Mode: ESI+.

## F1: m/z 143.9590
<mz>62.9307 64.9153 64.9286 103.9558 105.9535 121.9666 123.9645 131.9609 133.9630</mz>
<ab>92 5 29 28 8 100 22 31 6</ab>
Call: Likely inorganic or metal-containing ion. RT = 11.4 min

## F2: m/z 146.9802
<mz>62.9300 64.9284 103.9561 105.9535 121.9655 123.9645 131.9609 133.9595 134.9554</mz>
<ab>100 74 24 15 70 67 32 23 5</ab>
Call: Likely inorganic or metal-containing ion. RT = 11.5 min

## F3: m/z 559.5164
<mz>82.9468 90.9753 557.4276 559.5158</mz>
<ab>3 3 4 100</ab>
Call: Likely inorganic or metal-containing ion. This scan alone may not settle the call. RT = 11.5 min

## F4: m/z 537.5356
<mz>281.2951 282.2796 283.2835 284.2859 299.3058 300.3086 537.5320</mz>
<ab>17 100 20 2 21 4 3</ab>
<ann>"C18H37N2+" "C18H36NO+" "" "" "C18H39N2O+" "" "C34H69N2O2+ (precursor)"</ann>
Call: [M+H]+ of C34H68N2O2; a weak lead is N-[2-(hexadecanoylamino)ethyl]hexadecanamide, CCCCCCCCCCCCCCCC(=O)NCCNC(=O)CCCCCCCCCCCCCCC or something close to it. Class: Fatty Acyls. RT = 11.6 min.
Chance of each structure for C34H68N2O2 [M+H]+: 68% N-[2-(hexadecanoylamino)ethyl]hexadecanamide, CCCCCCCCCCCCCCCC(=O)NCCNC(=O)CCCCCCCCCCCCCCC; 32% something else

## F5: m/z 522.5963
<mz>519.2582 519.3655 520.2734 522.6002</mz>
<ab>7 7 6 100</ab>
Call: Best ion formula, uncertain: C36H76N+. RT = 11.6 min

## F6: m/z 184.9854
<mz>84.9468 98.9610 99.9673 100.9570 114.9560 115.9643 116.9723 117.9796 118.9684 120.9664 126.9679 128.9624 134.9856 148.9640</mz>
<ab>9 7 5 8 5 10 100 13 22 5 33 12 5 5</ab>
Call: Likely inorganic or metal-containing ion. RT = 11.7 min

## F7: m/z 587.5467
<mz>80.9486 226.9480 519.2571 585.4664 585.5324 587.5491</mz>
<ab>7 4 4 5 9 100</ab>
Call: Likely inorganic or metal-containing ion. RT = 11.7 min

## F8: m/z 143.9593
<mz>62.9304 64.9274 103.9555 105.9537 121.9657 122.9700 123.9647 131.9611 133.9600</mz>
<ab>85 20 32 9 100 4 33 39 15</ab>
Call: Likely inorganic or metal-containing ion. RT = 11.9 min

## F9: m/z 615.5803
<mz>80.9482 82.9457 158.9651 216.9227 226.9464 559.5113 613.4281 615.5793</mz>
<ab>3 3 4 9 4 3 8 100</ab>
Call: Likely inorganic or metal-containing ion. RT = 12.0 min

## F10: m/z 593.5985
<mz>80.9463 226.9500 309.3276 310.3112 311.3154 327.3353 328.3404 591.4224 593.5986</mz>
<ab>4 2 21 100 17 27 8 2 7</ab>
<ann>"" "" "C20H41N2+" "C20H40NO+" "" "" "" "" "C38H77N2O2+ (precursor)"</ann>
Call: Best ion formula, uncertain: C38H77N2O2+. This spectrum alone may not be enough to confirm it. RT = 12.1 min.
Chance of each structure for C38H76N2O2 [M+H]+: 41% CCCCCCCCCCCCCCCCCC(=O)NCCNC(=O)CCCCCCCCCCCCCCCCC; 59% something else

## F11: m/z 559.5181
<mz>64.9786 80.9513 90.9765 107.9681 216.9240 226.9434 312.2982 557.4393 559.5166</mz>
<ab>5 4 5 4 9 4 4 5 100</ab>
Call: The ion is C34H68N2NaO2+. This ion alone may not settle the call. RT = 12.1 min

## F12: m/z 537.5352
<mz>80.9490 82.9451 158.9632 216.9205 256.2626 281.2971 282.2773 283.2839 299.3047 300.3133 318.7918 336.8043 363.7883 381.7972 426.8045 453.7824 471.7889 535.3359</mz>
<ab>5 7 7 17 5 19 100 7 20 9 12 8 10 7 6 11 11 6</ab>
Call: The ion is C34H69N2O2+. RT = 12.1 min

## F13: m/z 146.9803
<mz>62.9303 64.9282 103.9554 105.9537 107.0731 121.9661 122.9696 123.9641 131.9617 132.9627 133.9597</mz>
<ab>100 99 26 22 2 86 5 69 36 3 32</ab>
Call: Likely inorganic or metal-containing ion. RT = 12.1 min

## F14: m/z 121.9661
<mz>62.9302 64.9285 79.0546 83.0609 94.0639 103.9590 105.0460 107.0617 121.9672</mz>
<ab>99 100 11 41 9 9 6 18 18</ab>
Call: Likely inorganic or metal-containing ion. RT = 12.1 min

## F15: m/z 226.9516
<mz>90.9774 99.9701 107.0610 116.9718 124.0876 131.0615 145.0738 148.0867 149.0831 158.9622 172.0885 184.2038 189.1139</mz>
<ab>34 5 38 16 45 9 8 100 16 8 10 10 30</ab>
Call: Likely inorganic or metal-containing ion. This scan alone may not settle the call. RT = 12.2 min

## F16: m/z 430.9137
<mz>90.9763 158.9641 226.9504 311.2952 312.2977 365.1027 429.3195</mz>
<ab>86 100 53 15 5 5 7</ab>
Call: Probably not a sample metabolite as such: salt cluster ion, C6H6O12Na7+. RT = 12.2 min

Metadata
Species: Acinonyx jubatus
Acquired on: maXis
Health: healthy
Treatment: pre-transition diet
Material: feces
Dataset: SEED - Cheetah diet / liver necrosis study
